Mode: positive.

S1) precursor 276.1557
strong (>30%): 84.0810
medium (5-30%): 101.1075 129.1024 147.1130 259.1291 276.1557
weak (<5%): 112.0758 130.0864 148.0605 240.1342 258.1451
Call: Mass differences fit NH3 to 259.1291. [M+H]+ of C11H21N3O5; a weak lead is lysylglutamic acid, NCCCCC(N)C(=O)NC(CCC(=O)O)C(=O)O or something close to it. Class: Carboxylic acids and derivatives. It comes off at 15 s.
Possible structures for C11H21N3O5 [M+H]+ (probability): lysylglutamic acid, NCCCCC(N)C(=O)NC(CCC(=O)O)C(=O)O, p=53% | gamma-Glutamyllysine, NCCCCC(NC(=O)CCC(N)C(=O)O)C(=O)O, p=3% | none of these, p=44%

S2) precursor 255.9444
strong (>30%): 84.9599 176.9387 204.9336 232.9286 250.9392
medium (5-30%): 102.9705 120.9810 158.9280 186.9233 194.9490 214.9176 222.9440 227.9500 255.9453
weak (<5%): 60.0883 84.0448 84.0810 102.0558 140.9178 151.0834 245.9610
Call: Likely inorganic or metal-containing ion. It comes off at 15 s.

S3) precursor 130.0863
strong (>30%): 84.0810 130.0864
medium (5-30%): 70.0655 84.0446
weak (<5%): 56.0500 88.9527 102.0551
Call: Mass differences fit CH2O2 to 84.0810, C2H6O to 84.0446, C2H4O2 to 70.0655. [M+H]+ of C6H11NO2; best candidate, uncertain: Pipecolic acid, O=C(O)C1CCCCN1. Class: Carboxylic acids and derivatives. It comes off at 17 s.
Possible structures for C6H11NO2 [M+H]+ (probability): Pipecolic acid, O=C(O)C1CCCCN1, p=69% | none of these, p=31%

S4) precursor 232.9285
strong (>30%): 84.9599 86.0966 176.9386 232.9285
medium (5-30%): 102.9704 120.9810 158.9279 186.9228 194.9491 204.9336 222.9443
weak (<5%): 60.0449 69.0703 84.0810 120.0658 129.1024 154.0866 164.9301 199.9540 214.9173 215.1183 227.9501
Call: Likely inorganic or metal-containing ion. It comes off at 20 s.

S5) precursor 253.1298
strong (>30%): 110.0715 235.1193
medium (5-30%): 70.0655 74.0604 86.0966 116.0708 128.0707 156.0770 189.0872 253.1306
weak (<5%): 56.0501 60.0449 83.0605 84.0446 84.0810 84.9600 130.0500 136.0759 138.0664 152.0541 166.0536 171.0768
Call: Mass differences fit H2O to 235.1193. [M+H]+ of C11H16N4O3; a weak lead is Histidylproline, NC(Cc1c[nH]cn1)C(=O)N1CCCC1C(=O)O or something close to it. Class: Carboxylic acids and derivatives. It comes off at 22 s.
Possible structures for C11H16N4O3 [M+H]+ (probability): Histidylproline, NC(Cc1c[nH]cn1)C(=O)N1CCCC1C(=O)O, p=53% | Pro-His, O=C(O)C(Cc1cnc[nH]1)NC(=O)C1CCCN1, p=3% | none of these, p=44%

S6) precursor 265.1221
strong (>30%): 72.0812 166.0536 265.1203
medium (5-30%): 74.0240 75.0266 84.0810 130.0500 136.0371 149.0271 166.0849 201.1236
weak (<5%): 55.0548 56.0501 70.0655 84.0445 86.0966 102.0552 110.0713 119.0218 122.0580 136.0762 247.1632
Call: [M+H]+ of C10H20N2O4S; a weak lead is CC(C)C(N)C(=O)NC(CC[S+](C)[O-])C(=O)O or something close to it. It comes off at 22 s.
Possible structures for C10H20N2O4S [M+H]+ (probability): CC(C)C(N)C(=O)NC(CC[S+](C)[O-])C(=O)O, p=63% | none of these, p=37%

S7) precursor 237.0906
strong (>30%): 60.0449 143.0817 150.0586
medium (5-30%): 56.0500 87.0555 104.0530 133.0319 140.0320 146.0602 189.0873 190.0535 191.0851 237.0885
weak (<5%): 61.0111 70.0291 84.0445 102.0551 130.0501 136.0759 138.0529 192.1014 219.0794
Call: [M+H]+ of C8H16N2O4S; a weak lead is Serylmethionine, CSCCC(NC(=O)C(N)CO)C(=O)O or something close to it. Class: Carboxylic acids and derivatives. It comes off at 28 s.
Possible structures for C8H16N2O4S [M+H]+ (probability): Serylmethionine, CSCCC(NC(=O)C(N)CO)C(=O)O, p=54% | none of these, p=46%

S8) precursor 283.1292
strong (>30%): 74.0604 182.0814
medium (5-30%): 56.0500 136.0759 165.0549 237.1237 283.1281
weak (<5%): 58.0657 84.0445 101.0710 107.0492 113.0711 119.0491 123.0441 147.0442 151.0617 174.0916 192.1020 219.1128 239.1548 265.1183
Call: Mass differences fit CH2O2 to 237.1237. [M+H]+ of C13H18N2O5; probably Thr-Tyr, CC(O)C(N)C(=O)NC(Cc1ccc(O)cc1)C(=O)O or a near isomer. Class: Carboxylic acids and derivatives. It comes off at 29 s.
Possible structures for C13H18N2O5 [M+H]+ (probability): Thr-Tyr, CC(O)C(N)C(=O)NC(Cc1ccc(O)cc1)C(=O)O, p=76% | none of these, p=24%

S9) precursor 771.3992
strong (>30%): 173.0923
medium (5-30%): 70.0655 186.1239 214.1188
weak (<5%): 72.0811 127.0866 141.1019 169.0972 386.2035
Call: Likely formula C16H27N5O6 ([2M+H]+, ion C32H55N10O12+). This ion alone may not settle the call. It comes off at 30 s.

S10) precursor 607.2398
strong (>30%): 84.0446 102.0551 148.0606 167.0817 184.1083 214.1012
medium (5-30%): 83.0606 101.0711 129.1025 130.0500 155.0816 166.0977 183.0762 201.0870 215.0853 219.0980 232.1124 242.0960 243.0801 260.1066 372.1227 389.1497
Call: [M+H]+ of C23H38N6O11S; probably CSCCC(NC(=O)C(N)CCC(N)=O)C(=O)NC(CCC(=O)O)C(=O)NC(C)C(=O)NC(CCC(=O)O)C(=O)O or a near isomer. It comes off at 31 s.
Possible structures for C23H38N6O11S [M+H]+ (probability): CSCCC(NC(=O)C(N)CCC(N)=O)C(=O)NC(CCC(=O)O)C(=O)NC(C)C(=O)NC(CCC(=O)O)C(=O)O, p=71% | none of these, p=29%

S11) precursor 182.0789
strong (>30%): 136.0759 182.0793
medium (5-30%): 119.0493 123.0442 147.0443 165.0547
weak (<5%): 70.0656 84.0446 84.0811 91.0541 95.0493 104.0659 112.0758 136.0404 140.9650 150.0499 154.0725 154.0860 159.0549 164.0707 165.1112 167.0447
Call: Unassigned. It comes off at 34 s.

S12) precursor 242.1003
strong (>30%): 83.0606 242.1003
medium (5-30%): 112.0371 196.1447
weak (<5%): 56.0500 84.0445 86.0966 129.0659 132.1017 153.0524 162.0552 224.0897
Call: Ion formula C9H17NNaO5+; adduct and structure open. It comes off at 35 s.

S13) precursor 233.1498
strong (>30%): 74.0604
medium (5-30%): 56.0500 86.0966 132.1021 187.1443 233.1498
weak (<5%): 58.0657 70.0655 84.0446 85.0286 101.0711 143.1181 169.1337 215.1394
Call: Mass differences fit CH2O2 to 187.1443. Likely formula C10H20N2O4 ([M+H]+, ion C10H21N2O4+). It comes off at 37 s.
Possible structures for C10H20N2O4 [M+H]+ (probability): Threonylleucine, CC(C)CC(NC(=O)C(N)C(C)O)C(=O)O, p=30% | Thr-Ile, CCC(C)C(NC(=O)C(N)C(C)O)C(=O)O, p=10% | none of these, p=60%

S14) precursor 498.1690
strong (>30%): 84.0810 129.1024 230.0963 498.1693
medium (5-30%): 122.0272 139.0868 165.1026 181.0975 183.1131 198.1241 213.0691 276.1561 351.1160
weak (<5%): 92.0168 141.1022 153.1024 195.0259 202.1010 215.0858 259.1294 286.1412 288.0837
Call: Low-mass fragments fit 165.1026 C9H13N2O+, 139.0868 C7H11N2O+, 129.1024 C6H13N2O+, 84.0810 C5H10N+. Ranked ion formulas (unconfirmed): C25H28N3O6S+ 0.36. It comes off at 41 s.

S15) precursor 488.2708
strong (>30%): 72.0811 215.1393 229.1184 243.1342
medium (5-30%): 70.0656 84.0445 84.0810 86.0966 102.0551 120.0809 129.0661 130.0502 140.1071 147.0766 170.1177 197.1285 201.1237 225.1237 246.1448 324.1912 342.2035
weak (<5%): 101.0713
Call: Low-mass fragments fit 147.0766 C5H11N2O3+, 130.0502 C5H8NO3+, 129.0661 C5H9N2O2+, 120.0809 C8H10N+, 102.0551 C4H8NO2+, 86.0966 C5H12N+, 84.0445 C4H6NO+, 72.0811 C4H10N+. It comes off at 49 s.

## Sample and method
Study organism: Bacteria
Mass spectrometer: Q Exactive
Strain: JB182
Treatment: iron added
Dataset: Cheese culture extracts 20190516
Accession: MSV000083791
